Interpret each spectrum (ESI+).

{"id": "F1", "parentMz": 132.1006, "peakList": [[80.007,8],[83.995,10],[86.095,85,"C5H12N+ (CH2O2 lost)"],[87.096,15],[88.003,6],[109.013,9],[111.021,14],[116.971,5],[120.023,5],[121.961,6],[124.963,5],[132.102,100,"C6H14NO2+ (precursor)"]]}
Tentatively Leucine, CC(C)CC(N)C(=O)O or a related isomer (C6H13NO2, [M+H]+). Likely class: Carboxylic acids and derivatives. This scan alone may not settle the call. tR 10.1 min.
Ranked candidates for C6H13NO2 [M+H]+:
0.67 Leucine, CC(C)CC(N)C(=O)O
0.04 Isoleucine, CCC(C)C(N)C(=O)O
0.29 something else

{"id": "F2", "parentMz": 132.1005, "peakList": [[79.994,6],[86.096,100,"C5H12N+ (CH2O2 lost)"],[97.010,10],[110.012,6],[111.020,18],[112.018,7],[116.074,6],[121.963,7],[132.100,69,"C6H14NO2+ (precursor)"]]}
Tentatively Leucine, CC(C)CC(N)C(=O)O or a related isomer (C6H13NO2, [M+H]+). Likely class: Carboxylic acids and derivatives. This scan alone may not settle the call. tR 10.1 min.
Ranked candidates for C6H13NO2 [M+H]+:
0.54 Leucine, CC(C)CC(N)C(=O)O
0.07 Isoleucine, CCC(C)C(N)C(=O)O
0.39 something else

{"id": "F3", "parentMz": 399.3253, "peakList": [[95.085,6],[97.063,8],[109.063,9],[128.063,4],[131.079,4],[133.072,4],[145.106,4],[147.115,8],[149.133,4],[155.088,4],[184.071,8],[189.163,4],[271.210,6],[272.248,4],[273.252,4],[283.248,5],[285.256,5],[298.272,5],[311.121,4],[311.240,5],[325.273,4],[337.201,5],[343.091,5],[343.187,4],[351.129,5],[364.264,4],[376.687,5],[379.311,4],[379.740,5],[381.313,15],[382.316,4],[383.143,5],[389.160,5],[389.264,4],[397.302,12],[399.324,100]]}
Precursor loses H2O to 381.313. Small ions: 149.133 C11H17+, 145.106 C5H13N4O+, 95.085 C7H11+. tR 10.2 min.

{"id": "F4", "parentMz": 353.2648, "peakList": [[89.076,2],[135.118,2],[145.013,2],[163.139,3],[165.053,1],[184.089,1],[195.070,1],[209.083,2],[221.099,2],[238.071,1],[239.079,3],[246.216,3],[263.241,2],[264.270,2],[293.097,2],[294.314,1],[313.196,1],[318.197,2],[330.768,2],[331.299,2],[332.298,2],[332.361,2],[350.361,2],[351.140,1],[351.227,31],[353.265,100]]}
The ion is C19H38NaO4+. This ion alone may not settle the call. tR 10.3 min.

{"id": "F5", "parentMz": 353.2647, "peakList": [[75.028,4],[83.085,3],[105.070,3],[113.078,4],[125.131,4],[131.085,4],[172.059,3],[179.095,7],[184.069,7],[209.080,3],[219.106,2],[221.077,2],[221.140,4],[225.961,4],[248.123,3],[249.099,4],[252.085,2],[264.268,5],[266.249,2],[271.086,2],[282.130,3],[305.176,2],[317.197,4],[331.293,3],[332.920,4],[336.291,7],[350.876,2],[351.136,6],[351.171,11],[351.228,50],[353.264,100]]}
The ion is C19H38NaO4+. This ion alone may not settle the call. tR 10.3 min.

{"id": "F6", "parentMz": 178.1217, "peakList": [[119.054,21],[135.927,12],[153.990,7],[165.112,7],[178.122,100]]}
Tentative composition C11H16NO+. tR 10.2 min.

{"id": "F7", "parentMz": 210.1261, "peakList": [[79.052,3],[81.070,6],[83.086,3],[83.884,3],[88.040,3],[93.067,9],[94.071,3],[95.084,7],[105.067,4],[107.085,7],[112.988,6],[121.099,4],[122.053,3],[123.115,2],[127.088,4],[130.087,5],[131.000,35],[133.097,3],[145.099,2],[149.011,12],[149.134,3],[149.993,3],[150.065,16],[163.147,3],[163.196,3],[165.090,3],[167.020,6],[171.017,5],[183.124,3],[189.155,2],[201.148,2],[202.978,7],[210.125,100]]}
Small ions: 130.087 C6H12NO2+, 107.085 C8H11+, 88.040 C3H6NO2+, 83.086 C6H11+, 81.070 C6H9+. tR 10.2 min.

{"id": "F8", "parentMz": 132.1006, "peakList": [[74.930,5],[86.096,100,"C5H12N+ (CH2O2 lost)"],[88.004,5],[88.998,6],[97.009,6],[115.960,6],[121.966,6],[132.100,85,"C6H14NO2+ (precursor)"]]}
Tentatively Leucine, CC(C)CC(N)C(=O)O or a related isomer (C6H13NO2, [M+H]+). Likely class: Carboxylic acids and derivatives. tR 10.1 min.
Ranked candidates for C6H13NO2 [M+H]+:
0.52 Leucine, CC(C)CC(N)C(=O)O
0.07 Isoleucine, CCC(C)C(N)C(=O)O
0.41 something else

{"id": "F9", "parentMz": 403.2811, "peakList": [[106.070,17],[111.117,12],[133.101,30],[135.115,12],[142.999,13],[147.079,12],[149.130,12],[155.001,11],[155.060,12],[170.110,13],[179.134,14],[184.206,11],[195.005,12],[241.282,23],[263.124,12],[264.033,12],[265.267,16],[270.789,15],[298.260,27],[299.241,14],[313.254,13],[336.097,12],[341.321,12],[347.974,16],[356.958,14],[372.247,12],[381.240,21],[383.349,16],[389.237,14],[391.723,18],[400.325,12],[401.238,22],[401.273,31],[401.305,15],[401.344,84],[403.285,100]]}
Small ions: 133.101 C10H13+, 111.117 C8H15+. tR 10.2 min.

{"id": "F10", "parentMz": 178.1220, "peakList": [[119.047,16,"C8H7O+ (C3H9N lost)"],[131.009,5],[135.922,5],[178.121,100,"C11H16NO+ (precursor)"]]}
Tentative composition C11H16NO+. tR 10.2 min.

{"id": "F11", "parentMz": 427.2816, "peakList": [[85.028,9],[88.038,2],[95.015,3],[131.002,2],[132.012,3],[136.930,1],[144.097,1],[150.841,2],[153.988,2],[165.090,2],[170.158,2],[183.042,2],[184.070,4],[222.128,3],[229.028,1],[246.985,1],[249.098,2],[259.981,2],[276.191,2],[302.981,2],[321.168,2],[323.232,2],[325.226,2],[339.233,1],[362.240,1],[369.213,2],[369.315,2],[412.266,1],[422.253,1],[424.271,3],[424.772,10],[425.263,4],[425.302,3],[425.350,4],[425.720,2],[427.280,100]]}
Small ions: 88.038 C3H6NO2+, 85.028 C4H5O2+. tR 10.0 min.

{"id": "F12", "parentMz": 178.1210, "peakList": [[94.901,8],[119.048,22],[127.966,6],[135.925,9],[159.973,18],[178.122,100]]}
The ion is C11H16NO+. This scan alone may not settle the call. tR 10.3 min.

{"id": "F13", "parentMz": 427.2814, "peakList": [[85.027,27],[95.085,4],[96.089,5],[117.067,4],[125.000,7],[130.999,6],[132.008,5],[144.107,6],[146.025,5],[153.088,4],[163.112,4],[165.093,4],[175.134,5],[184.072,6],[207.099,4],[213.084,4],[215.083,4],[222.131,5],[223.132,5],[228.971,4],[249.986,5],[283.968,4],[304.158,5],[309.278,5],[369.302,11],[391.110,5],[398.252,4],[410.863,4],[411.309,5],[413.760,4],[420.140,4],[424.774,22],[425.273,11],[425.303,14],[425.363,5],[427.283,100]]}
Tentative composition C25H40NaO4+. This ion alone may not settle the call. tR 10.0 min.

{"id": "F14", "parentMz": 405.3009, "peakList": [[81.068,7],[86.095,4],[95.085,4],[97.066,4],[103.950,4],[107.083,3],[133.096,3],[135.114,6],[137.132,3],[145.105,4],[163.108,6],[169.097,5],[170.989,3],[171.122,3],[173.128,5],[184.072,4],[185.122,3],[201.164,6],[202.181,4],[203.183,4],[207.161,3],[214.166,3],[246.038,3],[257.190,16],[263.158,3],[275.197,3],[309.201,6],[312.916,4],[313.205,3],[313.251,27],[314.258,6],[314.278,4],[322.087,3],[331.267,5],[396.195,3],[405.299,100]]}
Small ions: 137.132 C10H17+, 86.095 C5H12N+. tR 10.0 min.

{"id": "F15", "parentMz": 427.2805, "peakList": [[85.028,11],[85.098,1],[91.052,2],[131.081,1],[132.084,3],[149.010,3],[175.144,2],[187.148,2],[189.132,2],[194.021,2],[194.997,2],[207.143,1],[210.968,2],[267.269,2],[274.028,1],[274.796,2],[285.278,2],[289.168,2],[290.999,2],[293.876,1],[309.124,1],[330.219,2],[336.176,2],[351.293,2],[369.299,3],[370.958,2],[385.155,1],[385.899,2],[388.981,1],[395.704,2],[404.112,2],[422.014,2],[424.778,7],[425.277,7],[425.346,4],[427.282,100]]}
Tentative composition C25H40NaO4+. This ion alone may not settle the call. tR 10.0 min.

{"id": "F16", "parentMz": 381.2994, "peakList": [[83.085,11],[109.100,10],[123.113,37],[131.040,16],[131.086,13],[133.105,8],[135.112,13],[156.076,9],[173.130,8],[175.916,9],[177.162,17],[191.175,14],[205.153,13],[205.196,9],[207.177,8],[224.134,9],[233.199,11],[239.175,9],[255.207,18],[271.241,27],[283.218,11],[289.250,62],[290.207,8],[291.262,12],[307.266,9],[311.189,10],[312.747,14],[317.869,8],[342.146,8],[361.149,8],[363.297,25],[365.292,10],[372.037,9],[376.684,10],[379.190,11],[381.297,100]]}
Tentative composition C23H41O4+. tR 10.2 min.

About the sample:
Sample origin: Mus musculus
Instrument: maXis
Preparation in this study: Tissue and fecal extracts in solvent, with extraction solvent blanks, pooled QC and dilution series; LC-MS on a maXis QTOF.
Study: CalTech murine model autism study
Tags: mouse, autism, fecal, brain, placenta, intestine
